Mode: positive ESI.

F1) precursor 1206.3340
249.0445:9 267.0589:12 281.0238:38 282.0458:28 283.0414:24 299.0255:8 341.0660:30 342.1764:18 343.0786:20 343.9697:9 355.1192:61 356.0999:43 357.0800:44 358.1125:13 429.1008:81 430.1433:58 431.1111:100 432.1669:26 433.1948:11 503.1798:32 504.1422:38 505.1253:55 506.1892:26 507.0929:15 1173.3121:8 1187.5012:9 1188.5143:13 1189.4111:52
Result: Reads as siloxane background ion. A better scan would help confirm this. Estimated probability 0.93. Retention 25.9 min.

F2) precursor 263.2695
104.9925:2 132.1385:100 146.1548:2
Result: Best ion formula, uncertain: C14H35N2O2+. Estimated probability 0.74. Retention 25.8 min.
Peak formulas, by exact mass: 132.1385: C7H18NO+

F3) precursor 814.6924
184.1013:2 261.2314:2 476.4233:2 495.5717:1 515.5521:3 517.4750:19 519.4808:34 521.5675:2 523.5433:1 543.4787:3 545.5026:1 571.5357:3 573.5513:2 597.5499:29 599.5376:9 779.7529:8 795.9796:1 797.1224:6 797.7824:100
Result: Composition C51H92NO6+; not identified further. A better scan would help confirm this. Some main peaks are unassigned, so the spectrum may be mixed. Retention 25.8 min.

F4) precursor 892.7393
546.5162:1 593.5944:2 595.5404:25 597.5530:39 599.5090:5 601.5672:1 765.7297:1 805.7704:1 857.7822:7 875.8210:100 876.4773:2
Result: Best ion formula, uncertain: C57H98NO6+. Some main peaks are unassigned, so the spectrum may be mixed. Retention 26.0 min.

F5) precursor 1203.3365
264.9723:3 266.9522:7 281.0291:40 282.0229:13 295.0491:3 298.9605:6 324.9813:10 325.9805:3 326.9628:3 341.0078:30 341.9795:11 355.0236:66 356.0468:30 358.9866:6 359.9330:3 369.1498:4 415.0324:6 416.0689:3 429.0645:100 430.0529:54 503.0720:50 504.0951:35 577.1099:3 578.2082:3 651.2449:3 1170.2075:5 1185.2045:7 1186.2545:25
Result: Reads as siloxane background ion. A better scan would help confirm this. Estimated probability 0.93. Retention 25.9 min.

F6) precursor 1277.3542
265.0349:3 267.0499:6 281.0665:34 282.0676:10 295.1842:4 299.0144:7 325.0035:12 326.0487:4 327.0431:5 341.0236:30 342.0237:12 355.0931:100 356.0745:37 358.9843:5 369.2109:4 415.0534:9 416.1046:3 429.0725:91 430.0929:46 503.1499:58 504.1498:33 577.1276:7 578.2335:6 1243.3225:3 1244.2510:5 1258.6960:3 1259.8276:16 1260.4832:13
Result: Reads as siloxane background ion. A better scan would help confirm this. Estimated probability 0.93. Retention 26.2 min.

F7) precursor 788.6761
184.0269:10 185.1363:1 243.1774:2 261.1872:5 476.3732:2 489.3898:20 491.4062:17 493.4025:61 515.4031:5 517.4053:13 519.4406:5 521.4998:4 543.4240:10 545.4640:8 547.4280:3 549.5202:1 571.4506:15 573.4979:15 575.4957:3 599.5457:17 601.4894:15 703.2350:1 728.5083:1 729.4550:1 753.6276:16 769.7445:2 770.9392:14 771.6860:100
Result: Best ion formula, uncertain: C49H90NO6+. Some main peaks are unassigned, so the spectrum may be mixed. Retention 25.8 min.

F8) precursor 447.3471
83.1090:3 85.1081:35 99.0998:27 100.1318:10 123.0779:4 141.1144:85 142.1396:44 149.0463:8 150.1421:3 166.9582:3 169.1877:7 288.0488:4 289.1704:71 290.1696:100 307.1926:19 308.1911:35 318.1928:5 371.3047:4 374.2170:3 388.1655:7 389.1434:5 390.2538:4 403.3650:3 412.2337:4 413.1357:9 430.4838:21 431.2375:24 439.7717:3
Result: Best ion formula, uncertain: C28H47O4+. A better scan would help confirm this. Some main peaks are unassigned, so the spectrum may be mixed. Retention 25.8 min.

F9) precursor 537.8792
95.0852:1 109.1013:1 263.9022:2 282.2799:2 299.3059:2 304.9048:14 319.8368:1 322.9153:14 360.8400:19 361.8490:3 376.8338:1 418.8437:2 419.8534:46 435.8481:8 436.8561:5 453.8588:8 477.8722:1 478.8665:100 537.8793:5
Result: Reads as inorganic or metal-containing ion. Estimated probability 0.80. Retention 25.8 min.

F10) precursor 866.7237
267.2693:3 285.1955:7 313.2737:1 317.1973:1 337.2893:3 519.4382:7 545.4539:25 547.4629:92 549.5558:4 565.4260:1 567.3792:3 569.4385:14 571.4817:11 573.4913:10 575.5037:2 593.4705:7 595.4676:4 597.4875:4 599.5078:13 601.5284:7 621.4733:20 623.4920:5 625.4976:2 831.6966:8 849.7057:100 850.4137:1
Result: Composition C55H96NO6+; not identified further. Retention 26.3 min.

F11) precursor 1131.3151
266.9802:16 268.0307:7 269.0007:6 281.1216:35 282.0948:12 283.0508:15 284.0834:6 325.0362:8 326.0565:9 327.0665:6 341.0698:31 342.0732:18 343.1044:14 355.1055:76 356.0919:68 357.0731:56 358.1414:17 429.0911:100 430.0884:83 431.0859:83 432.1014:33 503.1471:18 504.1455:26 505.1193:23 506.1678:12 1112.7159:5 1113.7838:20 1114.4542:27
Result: Reads as siloxane background ion. A better scan would help confirm this. Estimated probability 0.93. Retention 25.5 min.

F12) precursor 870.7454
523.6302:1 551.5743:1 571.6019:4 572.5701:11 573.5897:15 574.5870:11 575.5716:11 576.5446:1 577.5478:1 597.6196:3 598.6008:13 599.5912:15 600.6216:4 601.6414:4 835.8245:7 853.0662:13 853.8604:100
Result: Composition C55H98NO6+; not identified further. What was isolated is the M+2 isotope of that ion. Retention 26.4 min.

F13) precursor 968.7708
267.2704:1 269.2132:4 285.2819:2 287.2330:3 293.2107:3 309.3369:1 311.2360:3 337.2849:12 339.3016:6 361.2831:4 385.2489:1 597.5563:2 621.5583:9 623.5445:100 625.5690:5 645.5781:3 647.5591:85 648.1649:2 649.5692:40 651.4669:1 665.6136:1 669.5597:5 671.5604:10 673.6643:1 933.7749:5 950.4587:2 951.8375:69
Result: Best ion formula, uncertain: C63H102NO6+. Likely class: Glycerolipids. A better scan would help confirm this. Estimated probability 0.84. Retention 26.4 min.
Peak formulas, by exact mass: 621.5583: C43H73O2+ | 623.5445: C45H69N+• | 625.5690: C46H73+ | 649.5692: C48H73+ | 669.5597: C47H73O2+ | 671.5604: C43H75O5+

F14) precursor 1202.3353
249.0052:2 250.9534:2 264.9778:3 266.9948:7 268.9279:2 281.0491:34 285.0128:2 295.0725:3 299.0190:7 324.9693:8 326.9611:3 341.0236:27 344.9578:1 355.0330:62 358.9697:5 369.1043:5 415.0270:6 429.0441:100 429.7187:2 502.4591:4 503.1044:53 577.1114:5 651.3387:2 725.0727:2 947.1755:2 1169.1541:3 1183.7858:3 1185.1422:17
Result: Reads as siloxane background ion. A better scan would help confirm this. Estimated probability 0.93. Retention 25.9 min.

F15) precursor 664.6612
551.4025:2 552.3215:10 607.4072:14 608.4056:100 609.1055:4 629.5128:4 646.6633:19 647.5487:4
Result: Composition C43H86NO3+; not identified further. Some main peaks are unassigned, so the spectrum may be mixed. Retention 25.6 min.

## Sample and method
Sample origin: Homo sapiens
Acquired on: LTQ Velos ETD
Method: LC-MS/MS lipidomics positive mode
Material: blood plasma
Clinical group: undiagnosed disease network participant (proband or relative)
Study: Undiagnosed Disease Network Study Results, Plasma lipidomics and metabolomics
